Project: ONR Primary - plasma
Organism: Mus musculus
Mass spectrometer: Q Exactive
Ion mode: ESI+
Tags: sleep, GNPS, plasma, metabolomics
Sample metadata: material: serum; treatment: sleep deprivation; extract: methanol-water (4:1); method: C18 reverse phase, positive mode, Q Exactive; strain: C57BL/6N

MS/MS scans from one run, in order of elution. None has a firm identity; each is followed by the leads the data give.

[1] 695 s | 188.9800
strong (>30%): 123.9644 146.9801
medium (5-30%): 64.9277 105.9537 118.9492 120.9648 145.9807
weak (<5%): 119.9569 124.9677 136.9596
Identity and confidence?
Reads as inorganic or metal-containing ion.

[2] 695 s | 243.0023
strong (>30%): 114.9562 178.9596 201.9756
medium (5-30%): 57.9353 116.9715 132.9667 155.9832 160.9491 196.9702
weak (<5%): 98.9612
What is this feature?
Reads as inorganic or metal-containing ion.

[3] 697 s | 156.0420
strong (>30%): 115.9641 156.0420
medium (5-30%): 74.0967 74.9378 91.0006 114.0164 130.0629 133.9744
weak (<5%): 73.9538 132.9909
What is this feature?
Reads as inorganic or metal-containing ion. This scan alone may not settle the call.

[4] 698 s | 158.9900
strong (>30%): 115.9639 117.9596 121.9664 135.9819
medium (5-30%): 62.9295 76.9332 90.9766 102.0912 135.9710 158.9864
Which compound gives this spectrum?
Reads as inorganic or metal-containing ion.

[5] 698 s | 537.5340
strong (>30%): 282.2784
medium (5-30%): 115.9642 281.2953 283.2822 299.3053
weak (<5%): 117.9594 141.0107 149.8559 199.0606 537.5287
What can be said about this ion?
Tentatively N-[2-(hexadecanoylamino)ethyl]hexadecanamide, CCCCCCCCCCCCCCCC(=O)NCCNC(=O)CCCCCCCCCCCCCCC or a related isomer (C34H68N2O2, [M+H]+). Likely class: Fatty Acyls.
Fragment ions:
299.3053 C18H39N2O+
282.2784 C18H36NO+
281.2953 C18H37N2+
Ranked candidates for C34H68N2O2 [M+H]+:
68% N-[2-(hexadecanoylamino)ethyl]hexadecanamide, CCCCCCCCCCCCCCCC(=O)NCCNC(=O)CCCCCCCCCCCCCCC
32% not listed

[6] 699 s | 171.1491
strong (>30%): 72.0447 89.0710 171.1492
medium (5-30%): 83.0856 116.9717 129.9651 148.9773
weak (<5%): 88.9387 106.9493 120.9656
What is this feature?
C9H19N2O+; most likely C9H18N2O as [M+H]+. No structure assigned.
Fragment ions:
171.1492 C9H19N2O+ (precursor)
89.0710 C3H9N2O+ (C6H10 lost)
83.0856 C6H11+ (C3H8N2O lost)
72.0447 C3H6NO+ (C6H13N lost)
Ranked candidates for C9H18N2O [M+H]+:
27% 3-Cyclohexyl-1,1-dimethylurea, CN(C)C(=O)NC1CCCCC1
73% not listed

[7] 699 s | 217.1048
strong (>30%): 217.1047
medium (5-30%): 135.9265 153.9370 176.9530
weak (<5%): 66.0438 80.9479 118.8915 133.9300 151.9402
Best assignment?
Reads as inorganic or metal-containing ion.

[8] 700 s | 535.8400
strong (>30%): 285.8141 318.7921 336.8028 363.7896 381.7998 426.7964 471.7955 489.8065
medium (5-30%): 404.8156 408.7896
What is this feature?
Reads as inorganic or metal-containing ion.

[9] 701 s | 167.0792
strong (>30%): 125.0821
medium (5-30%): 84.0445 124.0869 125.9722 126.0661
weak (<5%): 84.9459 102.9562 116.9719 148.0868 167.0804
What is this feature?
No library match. No confident formula. Small ions: 126.0661 C5H8N3O+, 125.0821 C5H9N4+, 84.0445 C4H6NO+.

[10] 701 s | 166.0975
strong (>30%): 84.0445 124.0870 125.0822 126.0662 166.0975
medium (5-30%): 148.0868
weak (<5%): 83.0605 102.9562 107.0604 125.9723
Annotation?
Composition C8H12N3O+; not identified further.
Fragment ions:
166.0975 C8H12N3O+ (precursor)
148.0868 C8H10N3+ (H2O lost)
126.0662 C5H8N3O+ (C3H4 lost)
124.0870 C6H10N3+ (C2H2O lost)
107.0604 C6H7N2+ (C2H5NO lost)
84.0445 C4H6NO+ (C4H6N2 lost)
83.0605 C4H7N2+ (C4H5NO lost)

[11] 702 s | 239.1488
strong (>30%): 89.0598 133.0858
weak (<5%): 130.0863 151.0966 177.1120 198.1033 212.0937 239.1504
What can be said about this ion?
[M+H]+ of C10H22O6, probably pentaethylene glycol, OCCOCCOCCOCCOCCO. Likely class: Organooxygen compounds.
Fragment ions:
239.1504 C10H23O6+ (precursor)
133.0858 C6H13O3+ (piece *CCOCCOCCO)
89.0598 C4H9O2+ (piece *CCOCCO)
Ranked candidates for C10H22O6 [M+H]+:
89% pentaethylene glycol, OCCOCCOCCOCCOCCO
11% not listed

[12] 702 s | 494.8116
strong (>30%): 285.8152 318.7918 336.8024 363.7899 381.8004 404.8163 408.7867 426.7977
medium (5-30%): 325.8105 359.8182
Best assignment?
Reads as inorganic or metal-containing ion.

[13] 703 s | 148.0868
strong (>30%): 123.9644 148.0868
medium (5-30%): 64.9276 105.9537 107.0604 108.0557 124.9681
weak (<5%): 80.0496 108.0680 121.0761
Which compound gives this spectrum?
C8H10N3+; most likely C8H9N3 as [M+H]+. No structure assigned.

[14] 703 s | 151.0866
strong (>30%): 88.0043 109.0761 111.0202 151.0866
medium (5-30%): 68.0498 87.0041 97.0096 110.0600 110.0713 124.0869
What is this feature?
Composition C8H11N2O+; not identified further.

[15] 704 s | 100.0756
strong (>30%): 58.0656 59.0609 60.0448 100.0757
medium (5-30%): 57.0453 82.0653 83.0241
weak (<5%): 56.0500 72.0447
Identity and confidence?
C5H10NO+; most likely C5H9NO as [M+H]+. No structure assigned.
Fragment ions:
100.0757 C5H10NO+ (precursor)
82.0653 C5H8N+ (H2O lost)
60.0448 C2H6NO+ (C3H4 lost)
58.0656 C3H8N+ (C2H2O lost)
Ranked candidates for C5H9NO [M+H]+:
7% N-[(Z)-prop-1-enyl]acetamide, CC=CNC(C)=O
5% N-prop-1-en-2-ylacetamide, C=C(C)NC(C)=O
88% not listed
